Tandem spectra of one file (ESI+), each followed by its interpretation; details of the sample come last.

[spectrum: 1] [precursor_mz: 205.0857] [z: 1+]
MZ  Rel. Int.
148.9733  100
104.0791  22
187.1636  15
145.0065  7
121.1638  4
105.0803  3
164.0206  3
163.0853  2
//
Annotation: Best ion formula, uncertain: C12H13O3+. A better scan would help confirm this. Much of the strong signal is not assigned to this ion. Retention 13.3 min.

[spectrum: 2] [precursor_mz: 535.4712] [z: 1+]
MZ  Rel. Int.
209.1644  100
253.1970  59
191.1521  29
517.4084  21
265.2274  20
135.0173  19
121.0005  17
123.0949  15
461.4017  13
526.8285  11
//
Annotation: Ion formula C34H63O4+; adduct and structure open. A better scan would help confirm this. Much of the strong signal is not assigned to this ion. Retention 13.7 min.

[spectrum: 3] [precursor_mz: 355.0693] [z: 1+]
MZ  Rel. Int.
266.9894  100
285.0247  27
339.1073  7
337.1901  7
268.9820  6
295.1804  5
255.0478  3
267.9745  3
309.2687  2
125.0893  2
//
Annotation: Likely siloxane background ion. A better scan would help confirm this. Retention 13.6 min.

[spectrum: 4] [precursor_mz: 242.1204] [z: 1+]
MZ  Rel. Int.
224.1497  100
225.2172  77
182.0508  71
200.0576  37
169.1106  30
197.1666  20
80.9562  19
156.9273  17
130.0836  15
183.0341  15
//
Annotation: Best ion formula, uncertain: C12H20NO2S+. A better scan would help confirm this. Much of the strong signal is not assigned to this ion. Retention 12.9 min.

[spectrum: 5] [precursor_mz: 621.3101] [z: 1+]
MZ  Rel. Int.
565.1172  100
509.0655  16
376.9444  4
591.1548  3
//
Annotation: Ion formula C33H51O7P2+; adduct and structure open. A better scan would help confirm this. Much of the strong signal is not assigned to this ion. Retention 12.9 min.

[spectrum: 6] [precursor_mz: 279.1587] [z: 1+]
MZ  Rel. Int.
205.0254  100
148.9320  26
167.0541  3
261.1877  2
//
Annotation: Best ion formula, uncertain: C16H23O4+. Much of the strong signal is not assigned to this ion. Retention 13.5 min.

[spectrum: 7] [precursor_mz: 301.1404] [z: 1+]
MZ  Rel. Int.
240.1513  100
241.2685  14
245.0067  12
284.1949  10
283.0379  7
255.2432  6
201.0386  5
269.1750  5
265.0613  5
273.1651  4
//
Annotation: Ion formula C16H22NaO4+; adduct and structure open. Another ion of the same compound would help confirm this. Retention 13.3 min.

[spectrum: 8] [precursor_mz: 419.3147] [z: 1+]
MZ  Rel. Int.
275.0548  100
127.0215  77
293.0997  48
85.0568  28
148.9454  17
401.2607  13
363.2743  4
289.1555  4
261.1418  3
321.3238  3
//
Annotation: Ion formula C26H43O4+; adduct and structure open. A better scan would help confirm this. Much of the strong signal is not assigned to this ion. Retention 13.4 min.

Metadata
Species: Homo sapiens
Mass spectrometer: LTQ Velos ETD
Method: LC-MS/MS lipidomics, positive mode
Material: blood plasma
Clinical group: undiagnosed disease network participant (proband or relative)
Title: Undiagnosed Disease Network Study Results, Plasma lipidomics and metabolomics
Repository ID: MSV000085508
